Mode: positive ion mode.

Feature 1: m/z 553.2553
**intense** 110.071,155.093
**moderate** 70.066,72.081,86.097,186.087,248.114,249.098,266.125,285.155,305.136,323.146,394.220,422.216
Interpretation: Ion formula probably C23H37N8O6S+. Confidence 0.83. Eluted at 130 s.
Peak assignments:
- 422.216 = C18H28N7O5+ loss of C5H9NOS
- 394.220 = C17H28N7O4+ loss of C6H9NO2S
- 285.155 = C12H21N4O4+
- 266.125 = C11H16N5O3+
- 249.098 = C11H13N4O3+
- 186.087 = C7H12N3O3+
- 155.093 = C6H11N4O+
- 110.071 = C5H8N3+
- 86.097 = C5H12N+
- 72.081 = C4H10N+
- 70.066 = C4H8N+

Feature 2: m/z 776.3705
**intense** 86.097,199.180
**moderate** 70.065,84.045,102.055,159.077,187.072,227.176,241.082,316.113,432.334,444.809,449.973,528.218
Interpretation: By mass alone: 102.055 C4H8NO2+, 86.097 C5H12N+, 84.045 C4H6NO+, 70.065 C4H8N+. Eluted at 127 s.

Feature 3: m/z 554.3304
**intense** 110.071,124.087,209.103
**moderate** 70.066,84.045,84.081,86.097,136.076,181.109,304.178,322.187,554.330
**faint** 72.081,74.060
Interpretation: Likely formula C25H43N7O7 ([M+H]+, ion C25H44N7O7+). Class: Polypeptides. Confidence 0.76. Eluted at 117 s.
Peak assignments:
- 554.330 = C25H44N7O7+ precursor
- 304.178 = C15H22N5O2+
- 181.109 = C8H13N4O+
- 136.076 = C8H10NO+
- 124.087 = C6H10N3+
- 110.071 = C5H8N3+
- 86.097 = C5H12N+
- 84.081 = C5H10N+
- 84.045 = C4H6NO+
- 74.060 = C3H8NO+
- 72.081 = C4H10N+
- 70.066 = C4H8N+

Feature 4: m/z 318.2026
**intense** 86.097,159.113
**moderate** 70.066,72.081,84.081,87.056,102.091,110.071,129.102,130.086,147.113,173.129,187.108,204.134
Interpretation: [M+H]+ of C14H27N3O5; a weak lead is Ser-Val-Leu, CC(C)CC(NC(=O)C(NC(=O)C(N)CO)C(C)C)C(=O)O or something close to it. Class: Carboxylic acids and derivatives. Confidence 0.51. Eluted at 120 s.
Peak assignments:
- 204.134 = C8H18N3O3+ loss of C6H10O2
- 187.108 = C8H15N2O3+ loss of C6H13NO2
- 173.129 = C8H17N2O2+ loss of C6H11NO3
- 159.113 = C7H15N2O2+ loss of C7H13NO3
- 147.113 = C6H15N2O2+ loss of C8H13NO3
- 130.086 = C6H12NO2+ loss of C8H16N2O3
- 129.102 = C6H13N2O+ loss of C8H15NO4
- 110.071 = C5H8N3+
- 102.091 = C5H12NO+
- 87.056 = C3H7N2O+
- 86.097 = C5H12N+
- 84.081 = C5H10N+
- 72.081 = C4H10N+
- 70.066 = C4H8N+
Possible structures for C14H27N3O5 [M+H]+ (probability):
- Ser-Val-Ile, CCC(C)C(NC(=O)C(NC(=O)C(N)CO)C(C)C)C(=O)O, p=0.20
- Ser-Val-Leu, CC(C)CC(NC(=O)C(NC(=O)C(N)CO)C(C)C)C(=O)O, p=0.15
- Ser-Leu-Val, CC(C)CC(NC(=O)C(N)CO)C(=O)NC(C(=O)O)C(C)C, p=0.07
- something else, p=0.58

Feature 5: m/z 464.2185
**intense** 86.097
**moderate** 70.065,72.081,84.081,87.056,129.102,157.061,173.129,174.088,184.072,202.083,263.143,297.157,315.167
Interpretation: Likely formula C18H33N5O7S ([M+H]+, ion C18H34N5O7S+). Class: Polypeptides. Confidence 0.85. Eluted at 119 s.
Peak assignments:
- 315.167 = C13H23N4O5+ loss of C5H11NO2S
- 297.157 = C13H21N4O4+ loss of C5H13NO3S
- 263.143 = C11H23N2O3S+
- 202.083 = C7H12N3O4+
- 184.072 = C7H10N3O3+
- 174.088 = C6H12N3O3+
- 173.129 = C8H17N2O2+
- 157.061 = C6H9N2O3+
- 129.102 = C6H13N2O+
- 87.056 = C3H7N2O+
- 86.097 = C5H12N+
- 84.081 = C5H10N+
- 72.081 = C4H10N+
- 70.065 = C4H8N+
Possible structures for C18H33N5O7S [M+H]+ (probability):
- CCC(C)C(NC(=O)C(CO)NC(=O)C(N)CC(N)=O)C(=O)NC(CCSC)C(=O)O (in silico), p=0.10
- CSCCC(NC(=O)C(CC(C)C)NC(=O)C(CO)NC(=O)C(N)CC(N)=O)C(=O)O (in silico), p=0.06
- something else, p=0.84

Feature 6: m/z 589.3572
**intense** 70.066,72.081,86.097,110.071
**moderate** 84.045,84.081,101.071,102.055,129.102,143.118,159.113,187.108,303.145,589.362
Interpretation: By mass alone: 159.113 C7H15N2O2+, 143.118 C7H15N2O+, 110.071 C5H8N3+, 102.055 C4H8NO2+, 101.071 C4H9N2O+, 86.097 C5H12N+, 84.081 C5H10N+, 84.045 C4H6NO+, 72.081 C4H10N+, 70.066 C4H8N+. Candidate ion formulas, none certain: C26H49N6O9+, score 0.10. Eluted at 138 s.

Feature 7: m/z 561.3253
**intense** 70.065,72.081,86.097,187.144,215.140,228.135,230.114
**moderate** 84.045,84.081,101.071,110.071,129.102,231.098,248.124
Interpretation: Likely formula C24H44N6O9 ([M+H]+, ion C24H45N6O9+). Confidence 0.71. Eluted at 131 s.
Peak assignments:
- 248.124 = C9H18N3O5+
- 231.098 = C9H15N2O5+
- 230.114 = C9H16N3O4+
- 228.135 = C10H18N3O3+
- 215.140 = C10H19N2O3+
- 187.144 = C9H19N2O2+
- 129.102 = C6H13N2O+
- 110.071 = C5H8N3+
- 101.071 = C4H9N2O+
- 86.097 = C5H12N+
- 84.081 = C5H10N+
- 84.045 = C4H6NO+
- 72.081 = C4H10N+
- 70.065 = C4H8N+

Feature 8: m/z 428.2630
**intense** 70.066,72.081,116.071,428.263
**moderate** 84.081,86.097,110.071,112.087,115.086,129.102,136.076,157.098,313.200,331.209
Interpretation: Likely formula C18H33N7O5 ([M+H]+, ion C18H34N7O5+). Confidence 0.82. Eluted at 111 s.
Peak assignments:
- 428.263 = C18H34N7O5+ precursor
- 331.209 = C13H27N6O4+ loss of C5H7NO
- 313.200 = C13H25N6O3+ loss of C5H9NO2
- 157.098 = C7H13N2O2+
- 136.076 = C8H10NO+
- 129.102 = C6H13N2O+
- 116.071 = C5H10NO2+
- 115.086 = C5H11N2O+
- 112.087 = C5H10N3+
- 110.071 = C5H8N3+
- 86.097 = C5H12N+
- 84.081 = C5H10N+
- 72.081 = C4H10N+
- 70.066 = C4H8N+
Possible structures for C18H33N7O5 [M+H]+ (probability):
- CC(C)C(N)C(=O)NCC(=O)NC(CCCNC(=N)N)C(=O)N1CCCC1C(=O)O (in silico), p=0.10
- something else, p=0.90

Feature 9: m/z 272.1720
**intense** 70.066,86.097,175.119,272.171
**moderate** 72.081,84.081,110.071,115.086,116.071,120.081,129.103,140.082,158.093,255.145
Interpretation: Likely formula C11H21N5O3 ([M+H]+, ion C11H22N5O3+). Class: Carboxylic acids and derivatives. This scan alone may not settle the call. Confidence 0.84. Eluted at 105 s.
Peak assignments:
- 272.171 = C11H22N5O3+ precursor
- 255.145 = C11H19N4O3+ loss of NH3
- 175.119 = C6H15N4O2+ loss of C5H7NO
- 158.093 = C6H12N3O2+ loss of C5H10N2O
- 140.082 = C6H10N3O+ loss of C5H12N2O2
- 129.103 = C6H13N2O+ loss of C5H9N3O2
- 120.081 = C8H10N+ loss of C3H12N4O3
- 116.071 = C5H10NO2+ loss of C6H12N4O
- 115.086 = C5H11N2O+ loss of C6H11N3O2
- 110.071 = C5H8N3+ loss of C6H14N2O3
- 86.097 = C5H12N+ loss of C6H10N4O3
- 84.081 = C5H10N+ loss of C6H12N4O3
- 72.081 = C4H10N+
- 70.066 = C4H8N+
Possible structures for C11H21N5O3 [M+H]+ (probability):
- NC(N)=NCCCC(N)C(=O)OC(=O)C1CCCN1, p=0.14
- NC(N)=NCCCC(N)C(=O)N1CCCC1C(=O)O, p=0.06
- Prolylarginine, N=C(N)NCCCC(NC(=O)C1CCCN1)C(=O)O, p=0.03
- something else, p=0.77

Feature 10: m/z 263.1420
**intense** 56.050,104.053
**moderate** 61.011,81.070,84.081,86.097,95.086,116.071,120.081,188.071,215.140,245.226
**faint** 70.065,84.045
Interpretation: Likely formula C11H22N2O3S ([M+H]+, ion C11H23N2O3S+). Class: Carboxylic acids and derivatives. Confidence 0.94. Eluted at 98 s.
Peak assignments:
- 215.140 = C10H19N2O3+ loss of CH4S
- 120.081 = C8H10N+ loss of C3H13NO3S
- 116.071 = C5H10NO2+ loss of C6H13NOS
- 104.053 = C4H10NS+ loss of C7H13NO3
- 95.086 = C7H11+ loss of C4H12N2O3S
- 86.097 = C5H12N+ loss of C6H11NO3S
- 84.081 = C5H10N+ loss of C6H13NO3S
- 84.045 = C4H6NO+ loss of C7H17NO2S
- 81.070 = C6H9+ loss of C5H14N2O3S
- 70.065 = C4H8N+ loss of C7H15NO3S
- 61.011 = C2H5S+
- 56.050 = C3H6N+
Possible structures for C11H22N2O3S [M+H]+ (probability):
- methionylisoleucine, CCC(C)C(NC(=O)C(N)CCSC)C(=O)O, p=0.30
- Met-Leu, CSCCC(N)C(=O)NC(CC(C)C)C(=O)O, p=0.17
- something else, p=0.53

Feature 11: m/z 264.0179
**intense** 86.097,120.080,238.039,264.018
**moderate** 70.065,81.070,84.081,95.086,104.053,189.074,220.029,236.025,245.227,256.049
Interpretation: Mass differences fit CO2 to 220.029. By mass alone: 81.070 C6H9+, 70.065 C4H8N+. Eluted at 92 s.

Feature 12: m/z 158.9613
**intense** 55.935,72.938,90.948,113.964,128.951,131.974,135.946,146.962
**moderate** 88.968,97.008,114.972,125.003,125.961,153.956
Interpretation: Reads as inorganic or metal-containing ion. Confidence 0.80. Eluted at 94 s.

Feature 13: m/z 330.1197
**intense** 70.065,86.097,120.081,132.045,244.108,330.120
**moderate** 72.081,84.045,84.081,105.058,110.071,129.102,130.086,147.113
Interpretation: Candidate ion formulas, none certain: C15H16N5O4+, score 0.88. If right, neutral C15H15N5O4, [M+H]+. Assuming C15H16N5O4+: peaks explained: 244.108 C13H14N3O2+, 132.045 C8H6NO+, 120.081 C8H10N+, 110.071 C5H8N3+, 84.081 C5H10N+, 84.045 C4H6NO+, 72.081 C4H10N+, 70.065 C4H8N+. Eluted at 130 s.

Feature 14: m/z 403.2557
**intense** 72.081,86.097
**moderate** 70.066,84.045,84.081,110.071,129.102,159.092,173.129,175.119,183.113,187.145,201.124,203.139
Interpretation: Likely formula C18H34N4O6 ([M+H]+, ion C18H35N4O6+). Confidence 0.86. Eluted at 121 s.
Peak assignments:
- 203.139 = C9H19N2O3+
- 201.124 = C9H17N2O3+
- 187.145 = C9H19N2O2+
- 183.113 = C9H15N2O2+
- 175.119 = C6H15N4O2+
- 173.129 = C8H17N2O2+
- 159.092 = C10H11N2+
- 129.102 = C6H13N2O+
- 110.071 = C5H8N3+
- 86.097 = C5H12N+
- 84.081 = C5H10N+
- 84.045 = C4H6NO+
- 72.081 = C4H10N+
- 70.066 = C4H8N+

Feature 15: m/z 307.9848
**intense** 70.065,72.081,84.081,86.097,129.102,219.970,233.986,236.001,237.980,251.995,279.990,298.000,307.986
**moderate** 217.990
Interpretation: Probably not a sample metabolite as such: iron adduct ion, FeC11H10NO6+. Confidence 0.86. Eluted at 95 s.

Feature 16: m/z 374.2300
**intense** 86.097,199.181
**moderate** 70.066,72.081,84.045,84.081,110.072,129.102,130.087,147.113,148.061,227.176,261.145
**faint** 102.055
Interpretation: [M+H]+ of C17H31N3O6; a weak lead is Ile-Ile-Glu, CCC(C)C(N)C(=O)NC(C(=O)NC(CCC(=O)O)C(=O)O)C(C)CC or something close to it. Confidence 0.51. Eluted at 106 s.
Peak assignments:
- 261.145 = C11H21N2O5+ loss of C6H11NO
- 227.176 = C12H23N2O2+ loss of C5H9NO4
- 199.181 = C11H23N2O+ loss of C6H9NO5
- 148.061 = C5H10NO4+
- 147.113 = C6H15N2O2+
- 130.087 = C6H12NO2+
- 129.102 = C6H13N2O+
- 110.072 = C5H8N3+
- 102.055 = C4H8NO2+
- 86.097 = C5H12N+
- 84.081 = C5H10N+
- 84.045 = C4H6NO+
- 72.081 = C4H10N+
- 70.066 = C4H8N+
Possible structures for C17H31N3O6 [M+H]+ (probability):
- Ile-Ile-Glu, CCC(C)C(N)C(=O)NC(C(=O)NC(CCC(=O)O)C(=O)O)C(C)CC, p=0.16
- Leu-Leu-Glu, CC(C)CC(N)C(=O)NC(CC(C)C)C(=O)NC(CCC(=O)O)C(=O)O, p=0.10
- Ile-Leu-Glu, CCC(C)C(N)C(=O)NC(CC(C)C)C(=O)NC(CCC(=O)O)C(=O)O, p=0.07
- Leu-Ile-Glu, CCC(C)C(NC(=O)C(N)CC(C)C)C(=O)NC(CCC(=O)O)C(=O)O, p=0.05
- something else, p=0.62

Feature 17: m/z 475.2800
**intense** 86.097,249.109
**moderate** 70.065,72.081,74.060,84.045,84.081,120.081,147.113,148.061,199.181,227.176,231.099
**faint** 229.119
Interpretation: Candidate ion formulas, none certain: C26H39N2O6+, score 0.75. If right, neutral C26H38N2O6, [M+H]+. Assuming C26H39N2O6+: assigned ions: 249.109 C9H17N2O6+, 229.119 C10H17N2O4+, 227.176 C12H23N2O2+, 199.181 C11H23N2O+, 148.061 C5H10NO4+, 147.113 C6H15N2O2+, 120.081 C8H10N+, 86.097 C5H12N+, 84.081 C5H10N+, 84.045 C4H6NO+, 74.060 C3H8NO+, 72.081 C4H10N+, 70.065 C4H8N+. Eluted at 112 s.

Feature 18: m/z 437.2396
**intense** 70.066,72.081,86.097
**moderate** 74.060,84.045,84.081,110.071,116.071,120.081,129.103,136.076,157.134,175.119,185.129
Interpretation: Likely formula C21H32N4O6 ([M+H]+, ion C21H33N4O6+). Class: Polypeptides. This scan alone may not settle the call. Confidence 0.91. Eluted at 121 s.
Peak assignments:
- 185.129 = C9H17N2O2+
- 175.119 = C6H15N4O2+
- 157.134 = C8H17N2O+
- 136.076 = C8H10NO+
- 129.103 = C6H13N2O+
- 120.081 = C8H10N+
- 116.071 = C5H10NO2+
- 110.071 = C5H8N3+
- 86.097 = C5H12N+
- 84.081 = C5H10N+
- 84.045 = C4H6NO+
- 74.060 = C3H8NO+
- 72.081 = C4H10N+
- 70.066 = C4H8N+
Possible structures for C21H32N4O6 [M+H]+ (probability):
- CC(C)CC(NC(=O)C(N)Cc1ccccc1)C(=O)NC(C)C(=O)NC(CO)C(=O)O (in silico), p=0.12
- CCC(C)C(NC(=O)C(N)Cc1ccccc1)C(=O)NC(C)C(=O)NC(CO)C(=O)O (in silico), p=0.03
- something else, p=0.85

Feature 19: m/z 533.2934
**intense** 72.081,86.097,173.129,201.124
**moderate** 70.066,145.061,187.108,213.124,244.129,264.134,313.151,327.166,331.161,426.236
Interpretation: Ion formula probably C22H41N6O9+. Confidence 0.56. Eluted at 141 s.
Peak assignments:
- 426.236 = C19H32N5O6+ loss of C3H9NO3
- 331.161 = C13H23N4O6+
- 264.134 = C13H18N3O3+
- 244.129 = C10H18N3O4+
- 213.124 = C10H17N2O3+
- 201.124 = C9H17N2O3+
- 187.108 = C8H15N2O3+
- 173.129 = C8H17N2O2+
- 145.061 = C5H9N2O3+
- 86.097 = C5H12N+
- 72.081 = C4H10N+
- 70.066 = C4H8N+

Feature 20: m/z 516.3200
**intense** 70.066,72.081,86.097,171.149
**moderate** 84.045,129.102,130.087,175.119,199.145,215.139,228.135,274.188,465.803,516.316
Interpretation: By mass alone: 171.149 C9H19N2O+, 130.087 C6H12NO2+, 86.097 C5H12N+, 84.045 C4H6NO+, 72.081 C4H10N+, 70.066 C4H8N+. Eluted at 116 s.

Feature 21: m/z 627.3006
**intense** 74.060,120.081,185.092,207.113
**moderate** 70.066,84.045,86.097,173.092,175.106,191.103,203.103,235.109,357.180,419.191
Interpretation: By mass alone: 173.092 C7H13N2O3+, 120.081 C8H10N+, 86.097 C5H12N+, 84.045 C4H6NO+, 74.060 C3H8NO+, 70.066 C4H8N+. Eluted at 123 s.

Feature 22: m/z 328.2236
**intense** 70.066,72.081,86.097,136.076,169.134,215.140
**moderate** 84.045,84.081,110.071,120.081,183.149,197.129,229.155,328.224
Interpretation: [M+H]+ of C16H29N3O4; a weak lead is Ile-Pro-Val, CCC(C)C(N)C(=O)N1CCCC1C(=O)NC(C(=O)O)C(C)C or something close to it. Confidence 0.52. Eluted at 141 s.
Peak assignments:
- 328.224 = C16H30N3O4+ precursor
- 229.155 = C11H21N2O3+ loss of C5H9NO
- 215.140 = C10H19N2O3+ loss of C6H11NO
- 197.129 = C10H17N2O2+ loss of C6H13NO2
- 183.149 = C10H19N2O+ loss of C6H11NO3
- 169.134 = C9H17N2O+ loss of C7H13NO3
- 136.076 = C8H10NO+ loss of C8H20N2O3
- 120.081 = C8H10N+
- 110.071 = C5H8N3+
- 86.097 = C5H12N+
- 84.081 = C5H10N+
- 84.045 = C4H6NO+
- 72.081 = C4H10N+
- 70.066 = C4H8N+

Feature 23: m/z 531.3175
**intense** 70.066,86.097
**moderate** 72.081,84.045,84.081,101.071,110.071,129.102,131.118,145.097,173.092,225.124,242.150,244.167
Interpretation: By mass alone: 173.092 C7H13N2O3+, 145.097 C6H13N2O2+, 131.118 C6H15N2O+, 129.102 C6H13N2O+, 110.071 C5H8N3+, 101.071 C4H9N2O+, 86.097 C5H12N+, 84.081 C5H10N+, 84.045 C4H6NO+, 72.081 C4H10N+, 70.066 C4H8N+. Candidate ion formulas, none certain: C28H43N4O6+, score 0.35. Eluted at 126 s.

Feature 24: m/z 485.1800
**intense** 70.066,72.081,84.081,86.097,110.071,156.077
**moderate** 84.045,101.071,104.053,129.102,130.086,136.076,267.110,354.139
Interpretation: Ion formula probably C22H30KN4O6+. This ion alone may not settle the call. Confidence 0.66. Eluted at 120 s.
Peak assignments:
- 267.110 = C11H15N4O4+
- 156.077 = C6H10N3O2+
- 136.076 = C8H10NO+
- 130.086 = C6H12NO2+
- 129.102 = C6H13N2O+
- 110.071 = C5H8N3+
- 101.071 = C4H9N2O+
- 86.097 = C5H12N+
- 84.081 = C5H10N+
- 84.045 = C4H6NO+
- 72.081 = C4H10N+
- 70.066 = C4H8N+

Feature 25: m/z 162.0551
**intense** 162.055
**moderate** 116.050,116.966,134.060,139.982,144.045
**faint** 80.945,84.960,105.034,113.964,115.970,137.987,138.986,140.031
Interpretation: Likely formula C9H7NO2 ([M+H]+, ion C9H8NO2+). Eluted at 115 s.

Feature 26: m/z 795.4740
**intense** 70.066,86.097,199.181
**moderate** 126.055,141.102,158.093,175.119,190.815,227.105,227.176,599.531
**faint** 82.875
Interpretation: Ion formula probably C36H63N10O10+. This ion alone may not settle the call. Confidence 0.67. Eluted at 137 s.
Peak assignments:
- 227.176 = C12H23N2O2+
- 227.105 = C11H11N6+
- 199.181 = C11H23N2O+
- 175.119 = C6H15N4O2+
- 158.093 = C6H12N3O2+
- 141.102 = C7H13N2O+
- 126.055 = C6H8NO2+
- 86.097 = C5H12N+
- 70.066 = C4H8N+

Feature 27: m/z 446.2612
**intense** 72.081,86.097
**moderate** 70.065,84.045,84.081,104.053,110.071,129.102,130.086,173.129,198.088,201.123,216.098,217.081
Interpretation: Likely formula C19H35N5O7 ([M+H]+, ion C19H36N5O7+). Class: Polypeptides. This scan alone may not settle the call. Confidence 0.92. Eluted at 132 s.
Peak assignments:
- 217.081 = C6H11N5O4+•
- 216.098 = C8H14N3O4+
- 201.123 = C9H17N2O3+
- 198.088 = C8H12N3O3+
- 173.129 = C8H17N2O2+
- 130.086 = C6H12NO2+
- 129.102 = C6H13N2O+
- 110.071 = C5H8N3+
- 86.097 = C5H12N+
- 84.081 = C5H10N+
- 84.045 = C4H6NO+
- 72.081 = C4H10N+
- 70.065 = C4H8N+

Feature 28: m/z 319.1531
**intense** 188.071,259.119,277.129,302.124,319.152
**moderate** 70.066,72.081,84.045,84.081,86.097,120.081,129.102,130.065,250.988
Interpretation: By mass alone: 130.065 C9H8N+, 129.102 C6H13N2O+, 120.081 C8H10N+, 86.097 C5H12N+, 84.081 C5H10N+, 84.045 C4H6NO+, 72.081 C4H10N+, 70.066 C4H8N+. Eluted at 99 s.

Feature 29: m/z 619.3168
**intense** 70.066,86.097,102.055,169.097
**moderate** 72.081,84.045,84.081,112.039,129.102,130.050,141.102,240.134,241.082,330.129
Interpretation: By mass alone: 169.097 C8H13N2O2+, 141.102 C7H13N2O+, 130.050 C5H8NO3+, 129.102 C6H13N2O+, 112.039 C5H6NO2+, 102.055 C4H8NO2+, 86.097 C5H12N+, 84.081 C5H10N+, 84.045 C4H6NO+, 72.081 C4H10N+, 70.066 C4H8N+. Candidate ion formulas, none certain: C31H47N4O7S+, score 0.10. Eluted at 141 s.

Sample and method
Source: Mus musculus
Instrument: Q Exactive
Preparation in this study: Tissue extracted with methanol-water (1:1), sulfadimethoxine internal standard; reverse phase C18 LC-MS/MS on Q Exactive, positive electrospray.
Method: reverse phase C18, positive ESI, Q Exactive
Extract: methanol-water (1:1)
Material: caecum
Data set: ABX 3D Mouse Plates 1-16
Repository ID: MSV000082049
